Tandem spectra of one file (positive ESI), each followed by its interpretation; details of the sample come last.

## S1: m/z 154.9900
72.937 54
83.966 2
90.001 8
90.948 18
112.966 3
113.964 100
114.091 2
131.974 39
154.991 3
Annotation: Reads as inorganic or metal-containing ion. Elutes at 535 s.

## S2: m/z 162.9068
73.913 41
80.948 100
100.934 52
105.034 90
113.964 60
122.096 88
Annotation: Reads as inorganic or metal-containing ion. This scan alone may not settle the call. Elutes at 537 s.

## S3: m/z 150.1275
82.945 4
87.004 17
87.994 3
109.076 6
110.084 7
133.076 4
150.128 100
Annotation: Best ion formula, uncertain: C10H16N+. Elutes at 538 s.

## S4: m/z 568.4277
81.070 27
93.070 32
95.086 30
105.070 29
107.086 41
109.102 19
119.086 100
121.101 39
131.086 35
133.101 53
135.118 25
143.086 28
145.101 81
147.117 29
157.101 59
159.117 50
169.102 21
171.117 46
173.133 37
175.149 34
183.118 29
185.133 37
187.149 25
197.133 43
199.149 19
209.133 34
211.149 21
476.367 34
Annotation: Tentative formulas, best first: C36H59NO2P+ 0.12. Small ions: 173.133 C13H17+, 171.117 C13H15+, 169.102 C13H13+, 159.117 C12H15+, 157.101 C12H13+, 147.117 C11H15+, 145.101 C11H13+, 143.086 C11H11+, 135.118 C10H15+, 133.101 C10H13+, 131.086 C10H11+, 121.101 C9H13+, 119.086 C9H11+, 109.102 C8H13+, 107.086 C8H11+, 105.070 C8H9+, 95.086 C7H11+, 93.070 C7H9+, 81.070 C6H9+. Elutes at 539 s.

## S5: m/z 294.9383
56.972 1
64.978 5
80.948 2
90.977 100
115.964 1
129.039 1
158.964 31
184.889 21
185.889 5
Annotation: Reads as inorganic or metal-containing ion. Elutes at 543 s.

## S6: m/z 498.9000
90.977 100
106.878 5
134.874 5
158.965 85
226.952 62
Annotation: Probably not a sample metabolite as such: salt cluster ion, C7H3O10F6Na6+. Elutes at 543 s.

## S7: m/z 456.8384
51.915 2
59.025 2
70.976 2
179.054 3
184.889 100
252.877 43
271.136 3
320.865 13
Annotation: Reads as inorganic or metal-containing ion. Elutes at 546 s.

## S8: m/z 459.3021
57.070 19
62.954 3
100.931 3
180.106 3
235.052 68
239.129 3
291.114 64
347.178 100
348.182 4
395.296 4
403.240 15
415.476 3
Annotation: C28H44O3P+; most likely C28H43O3P as [M+H]+. No structure assigned. Elutes at 549 s.
Fragment ions: 57.070 C4H9+; 235.052 C12H12O3P+; 291.114 C16H20O3P+; 347.178 C20H28O3P+; 403.240 C24H36O3P+ loss of C4H8
Chance of each structure for C28H43O3P [M+H]+: bis(2,4-ditert-butylphenyl) hydrogen phosphite, CC(C)(C)c1ccc(OP(O)Oc2ccc(C(C)(C)C)cc2C(C)(C)C)c(C(C)(C)C)c1: 0.49; bis(3,5-ditert-butylphenyl) hydrogen phosphite, CC(C)(C)c1cc(OP(O)Oc2cc(C(C)(C)C)cc(C(C)(C)C)c2)cc(C(C)(C)C)c1: 0.03; bis(3,4-ditert-butylphenyl) hydrogen phosphite, CC(C)(C)c1ccc(OP(O)Oc2ccc(C(C)(C)C)c(C(C)(C)C)c2)cc1C(C)(C)C: 0.03; none of these: 0.45

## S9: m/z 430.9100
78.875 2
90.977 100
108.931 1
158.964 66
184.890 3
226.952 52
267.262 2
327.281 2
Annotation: Reads as inorganic or metal-containing ion. Elutes at 551 s.

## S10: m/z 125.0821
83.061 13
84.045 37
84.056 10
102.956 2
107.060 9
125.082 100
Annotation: Best ion formula, uncertain: C5H9N4+. Elutes at 553 s.

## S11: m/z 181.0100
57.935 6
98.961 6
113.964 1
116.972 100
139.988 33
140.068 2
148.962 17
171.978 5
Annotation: Reads as inorganic or metal-containing ion. Elutes at 557 s.

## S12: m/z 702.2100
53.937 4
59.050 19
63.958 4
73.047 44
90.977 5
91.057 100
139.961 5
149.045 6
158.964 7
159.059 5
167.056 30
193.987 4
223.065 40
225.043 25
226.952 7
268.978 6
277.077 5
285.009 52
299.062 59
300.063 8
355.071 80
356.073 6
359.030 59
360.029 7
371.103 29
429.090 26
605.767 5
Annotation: Reads as siloxane background ion. Elutes at 558 s.

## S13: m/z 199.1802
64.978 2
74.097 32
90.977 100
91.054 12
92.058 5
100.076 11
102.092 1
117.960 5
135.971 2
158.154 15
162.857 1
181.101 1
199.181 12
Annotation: Best ion formula, uncertain: C11H23N2O+. Some main peaks are unassigned, so the spectrum may be mixed. Elutes at 558 s.

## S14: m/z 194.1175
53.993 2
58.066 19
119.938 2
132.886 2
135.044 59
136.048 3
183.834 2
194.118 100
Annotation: Best ion formula, uncertain: C11H16NO2+. Elutes at 559 s.
Fragment ions: 58.066 C3H8N+; 135.044 C8H7O2+ loss of C3H9N; 194.118 C11H16NO2+ (precursor)
Chance of each structure for C11H16NO2 [M]+: (3-carboxyphenyl)methyl-trimethylazanium, C[N+](C)(C)Cc1cccc(C(=O)O)c1: 0.33; (4-carboxyphenyl)methyl-trimethylazanium, C[N+](C)(C)Cc1ccc(C(=O)O)cc1: 0.05; none of these: 0.62

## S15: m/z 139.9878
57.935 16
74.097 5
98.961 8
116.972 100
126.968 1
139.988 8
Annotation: Reads as inorganic or metal-containing ion. Elutes at 565 s.

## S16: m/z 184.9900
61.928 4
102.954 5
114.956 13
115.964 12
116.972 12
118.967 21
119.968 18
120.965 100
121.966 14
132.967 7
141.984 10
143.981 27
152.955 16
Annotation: Reads as inorganic or metal-containing ion. Elutes at 581 s.

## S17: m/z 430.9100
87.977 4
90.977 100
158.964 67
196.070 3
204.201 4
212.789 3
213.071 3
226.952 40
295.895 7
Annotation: Reads as inorganic or metal-containing ion. Elutes at 582 s.

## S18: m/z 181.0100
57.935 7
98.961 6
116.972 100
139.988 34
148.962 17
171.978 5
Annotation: Reads as inorganic or metal-containing ion. Elutes at 587 s.

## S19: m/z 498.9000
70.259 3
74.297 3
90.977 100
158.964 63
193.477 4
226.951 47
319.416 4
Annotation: Probably not a sample metabolite as such: salt cluster ion, C7H3O10F6Na6+. Elutes at 588 s.

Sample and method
Organism: Rattus norvegicus
Acquired on: Q Exactive
Preparation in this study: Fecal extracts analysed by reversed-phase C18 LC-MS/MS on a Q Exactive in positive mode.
Material: feces
Treatment: control diet
Project: ONR Primary - Rat - fecal
Keywords: ONR, Stool, metabolomics, sleep, GNPS
